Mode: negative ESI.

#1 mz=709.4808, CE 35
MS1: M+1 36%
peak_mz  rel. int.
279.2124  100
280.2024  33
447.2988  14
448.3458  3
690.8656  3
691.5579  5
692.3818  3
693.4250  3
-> [M-H]- of C40H71O8P; a weak lead is CCCCCC=CCC=CCCCCCCCC(=O)OCC(COP(=O)(O)OC)OC(=O)CCCCCCCC=CCC=CCCCCC or something close to it. A better scan would help confirm this. Retention time: 5815 s.
Peak formulas, by exact mass: m/z 279.2124 C21H27-
Candidates for C40H71O8P [M-H]-, with the chance of each: 7% CCCCC=CCC=CCCCCCCCC(=O)OCC(COP(=O)(O)OCC)OC(=O)CCCCCCCC=CCC=CCCCCC | 4% CCCCCC=CCC=CCCCCCCCC(=O)OCC(COP(=O)(O)OC)OC(=O)CCCCCCCC=CCC=CCCCCC | 89% not listed

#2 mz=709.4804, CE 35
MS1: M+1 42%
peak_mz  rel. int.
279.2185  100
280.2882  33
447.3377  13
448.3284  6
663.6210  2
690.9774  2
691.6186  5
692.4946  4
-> [M-H]- of C40H71O8P; a weak lead is CCCCCC=CCC=CCCCCCCCC(=O)OCC(COP(=O)(O)OC)OC(=O)CCCCCCCC=CCC=CCCCCC or something close to it. A better scan would help confirm this. Retention time: 5817 s.
Peak formulas, by exact mass: m/z 279.2185 C14H31O5-
Candidates for C40H71O8P [M-H]-, with the chance of each: 7% CCCCC=CCC=CCCCCCCCC(=O)OCC(COP(=O)(O)OCC)OC(=O)CCCCCCCC=CCC=CCCCCC | 4% CCCCCC=CCC=CCCCCCCCC(=O)OCC(COP(=O)(O)OC)OC(=O)CCCCCCCC=CCC=CCCCCC | 89% not listed

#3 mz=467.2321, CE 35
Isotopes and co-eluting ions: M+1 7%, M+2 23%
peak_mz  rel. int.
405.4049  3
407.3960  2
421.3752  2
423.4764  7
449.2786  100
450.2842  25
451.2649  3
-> Ion formula probably C21H39O9S-. Some main peaks are unassigned, so the spectrum may be mixed. Retention time: 5827 s.

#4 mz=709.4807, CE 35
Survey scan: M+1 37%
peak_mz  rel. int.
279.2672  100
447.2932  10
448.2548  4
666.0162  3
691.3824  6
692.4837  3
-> Ion formula probably C40H70O8P-. A better scan would help confirm this. Retention time: 5843 s.

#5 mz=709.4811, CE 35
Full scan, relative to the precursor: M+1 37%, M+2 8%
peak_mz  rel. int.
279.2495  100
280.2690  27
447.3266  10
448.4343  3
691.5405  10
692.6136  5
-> Ion formula probably C40H70O8P-. A better scan would help confirm this. Some main peaks are unassigned, so the spectrum may be mixed. Retention time: 5849 s.

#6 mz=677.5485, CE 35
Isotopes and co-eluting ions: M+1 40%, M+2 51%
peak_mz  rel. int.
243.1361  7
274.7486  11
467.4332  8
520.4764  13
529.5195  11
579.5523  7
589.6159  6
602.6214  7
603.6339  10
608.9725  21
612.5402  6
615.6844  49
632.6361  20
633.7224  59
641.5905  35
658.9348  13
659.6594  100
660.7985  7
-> Reads as inorganic or metal-containing ion. Retention time: 5851 s.

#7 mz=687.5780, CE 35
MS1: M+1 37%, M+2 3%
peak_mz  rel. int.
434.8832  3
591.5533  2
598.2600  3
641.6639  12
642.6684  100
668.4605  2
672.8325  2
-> Reads as inorganic or metal-containing ion. Retention time: 5860 s.

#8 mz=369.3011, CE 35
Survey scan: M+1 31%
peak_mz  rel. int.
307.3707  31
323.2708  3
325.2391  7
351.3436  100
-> Ion formula probably C22H41O4-. Some main peaks are unassigned, so the spectrum may be mixed. Retention time: 5861 s.

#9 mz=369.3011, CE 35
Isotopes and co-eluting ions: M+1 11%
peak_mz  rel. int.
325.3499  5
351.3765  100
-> Ion formula probably C22H41O4-. Some main peaks are unassigned, so the spectrum may be mixed. Retention time: 5863 s.

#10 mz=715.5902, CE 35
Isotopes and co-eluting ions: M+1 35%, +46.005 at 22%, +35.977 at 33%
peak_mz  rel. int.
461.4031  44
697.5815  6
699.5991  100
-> Tentative formulas, best first: C44H80N2O3P-, score 0.21; C42H83O6S-, score 0.14. Retention time: 5864 s.

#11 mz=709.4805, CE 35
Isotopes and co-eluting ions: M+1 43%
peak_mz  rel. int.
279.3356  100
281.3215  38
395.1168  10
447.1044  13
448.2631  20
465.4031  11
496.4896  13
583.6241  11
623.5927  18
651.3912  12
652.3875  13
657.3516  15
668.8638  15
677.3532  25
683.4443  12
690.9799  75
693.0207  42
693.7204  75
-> Ion formula probably C40H70O8P-. A better scan would help confirm this. Some main peaks are unassigned, so the spectrum may be mixed. Retention time: 5864 s.

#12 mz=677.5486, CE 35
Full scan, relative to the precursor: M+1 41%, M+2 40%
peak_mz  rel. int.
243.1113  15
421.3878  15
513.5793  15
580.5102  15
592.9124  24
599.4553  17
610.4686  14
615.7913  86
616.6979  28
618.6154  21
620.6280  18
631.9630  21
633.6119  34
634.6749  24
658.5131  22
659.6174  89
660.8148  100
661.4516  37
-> Reads as inorganic or metal-containing ion. Retention time: 5867 s.

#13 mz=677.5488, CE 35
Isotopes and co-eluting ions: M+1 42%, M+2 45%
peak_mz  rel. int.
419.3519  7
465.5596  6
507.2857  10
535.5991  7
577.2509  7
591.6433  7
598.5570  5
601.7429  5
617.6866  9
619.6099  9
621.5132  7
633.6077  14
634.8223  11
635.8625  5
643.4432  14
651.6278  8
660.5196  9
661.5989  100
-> Reads as inorganic or metal-containing ion. Retention time: 5869 s.

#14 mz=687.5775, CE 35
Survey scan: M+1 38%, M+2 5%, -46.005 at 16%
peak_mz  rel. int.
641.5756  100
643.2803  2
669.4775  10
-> Tentative formulas, best first: C40H79O8-, score 0.55. Retention time: 5871 s.

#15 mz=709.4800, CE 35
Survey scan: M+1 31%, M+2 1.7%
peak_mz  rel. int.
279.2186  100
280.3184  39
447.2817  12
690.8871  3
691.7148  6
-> [M-H]- of C40H71O8P; a weak lead is CCCCCC=CCC=CCCCCCCCC(=O)OCC(COP(=O)(O)OC)OC(=O)CCCCCCCC=CCC=CCCCCC or something close to it. A better scan would help confirm this. Retention time: 5872 s.
Peak formulas, by exact mass: m/z 279.2186 C14H31O5-

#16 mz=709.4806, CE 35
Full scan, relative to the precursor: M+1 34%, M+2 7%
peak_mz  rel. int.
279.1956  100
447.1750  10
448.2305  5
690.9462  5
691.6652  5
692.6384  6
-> A weak lead: PA 37:4, C40H71O8P, [M-H]-. A better scan would help confirm this. Retention time: 5874 s.
Peak formulas, by exact mass: m/z 279.1956 C17H27O3-

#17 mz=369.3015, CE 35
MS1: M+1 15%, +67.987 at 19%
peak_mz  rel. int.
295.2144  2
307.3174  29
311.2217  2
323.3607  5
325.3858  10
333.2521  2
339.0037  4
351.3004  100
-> Ion formula probably C22H41O4-. A better scan would help confirm this. Some main peaks are unassigned, so the spectrum may be mixed. Retention time: 5895 s.

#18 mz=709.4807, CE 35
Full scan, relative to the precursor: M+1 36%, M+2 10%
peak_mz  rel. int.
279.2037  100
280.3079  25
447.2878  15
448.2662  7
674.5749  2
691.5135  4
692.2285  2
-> Ion formula probably C40H70O8P-. A better scan would help confirm this. Some main peaks are unassigned, so the spectrum may be mixed. Retention time: 5900 s.

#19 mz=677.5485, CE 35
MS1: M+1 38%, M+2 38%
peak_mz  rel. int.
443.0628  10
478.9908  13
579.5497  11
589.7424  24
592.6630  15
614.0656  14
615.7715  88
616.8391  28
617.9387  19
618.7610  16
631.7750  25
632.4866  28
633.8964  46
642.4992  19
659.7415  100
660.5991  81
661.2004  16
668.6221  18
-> Reads as inorganic or metal-containing ion. Retention time: 5901 s.

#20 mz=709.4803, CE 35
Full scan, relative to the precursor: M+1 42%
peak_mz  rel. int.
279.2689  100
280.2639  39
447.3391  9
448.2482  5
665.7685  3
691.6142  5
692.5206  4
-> [M-H]- of C40H71O8P; a weak lead is CCCCCC=CCC=CCCCCCCCC(=O)OCC(COP(=O)(O)OC)OC(=O)CCCCCCCC=CCC=CCCCCC or something close to it. A better scan would help confirm this. Retention time: 5903 s.
Peak formulas, by exact mass: m/z 279.2689 C19H35O-
Candidates for C40H71O8P [M-H]-, with the chance of each: 6% CCCCC=CCC=CCCCCCCCC(=O)OCC(COP(=O)(O)OCC)OC(=O)CCCCCCCC=CCC=CCCCCC | 4% CCCCCC=CCC=CCCCCCCCC(=O)OCC(COP(=O)(O)OC)OC(=O)CCCCCCCC=CCC=CCCCCC | 90% not listed

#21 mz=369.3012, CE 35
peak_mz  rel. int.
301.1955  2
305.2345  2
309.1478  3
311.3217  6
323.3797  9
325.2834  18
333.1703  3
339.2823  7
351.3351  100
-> Ion formula probably C22H41O4-. A better scan would help confirm this. Some main peaks are unassigned, so the spectrum may be mixed. Retention time: 5904 s.

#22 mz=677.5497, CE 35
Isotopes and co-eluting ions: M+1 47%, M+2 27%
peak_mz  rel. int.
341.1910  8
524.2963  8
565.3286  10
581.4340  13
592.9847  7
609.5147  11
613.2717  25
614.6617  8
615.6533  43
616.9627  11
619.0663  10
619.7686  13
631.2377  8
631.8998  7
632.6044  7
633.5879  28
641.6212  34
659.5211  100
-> Reads as inorganic or metal-containing ion. Retention time: 5908 s.

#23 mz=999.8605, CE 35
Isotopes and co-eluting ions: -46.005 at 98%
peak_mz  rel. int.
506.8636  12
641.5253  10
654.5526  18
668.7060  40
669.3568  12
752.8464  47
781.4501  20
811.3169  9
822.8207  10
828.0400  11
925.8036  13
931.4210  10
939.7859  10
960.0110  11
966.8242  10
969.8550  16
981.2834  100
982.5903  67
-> Ion formula probably C63H115O8-. Some main peaks are unassigned, so the spectrum may be mixed. Retention time: 5918 s.

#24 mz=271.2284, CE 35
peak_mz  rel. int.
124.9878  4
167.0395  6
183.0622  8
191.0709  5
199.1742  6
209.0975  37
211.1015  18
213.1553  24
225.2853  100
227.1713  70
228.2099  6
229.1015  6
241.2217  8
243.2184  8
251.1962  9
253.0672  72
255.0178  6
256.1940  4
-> Ion formula probably C16H31O3-. A better scan would help confirm this. Some main peaks are unassigned, so the spectrum may be mixed. Retention time: 5922 s.

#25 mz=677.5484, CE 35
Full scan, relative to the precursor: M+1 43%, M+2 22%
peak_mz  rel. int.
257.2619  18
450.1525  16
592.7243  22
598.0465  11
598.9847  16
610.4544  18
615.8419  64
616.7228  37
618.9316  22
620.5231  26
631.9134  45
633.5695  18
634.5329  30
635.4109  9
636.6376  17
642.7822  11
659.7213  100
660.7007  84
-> Reads as inorganic or metal-containing ion. Retention time: 5926 s.

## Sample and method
Mass spectrometer: LTQ-FT (Thermo Fisher Scientific)
This injection: blank injection
Data set: LC-MS analysis of parsley
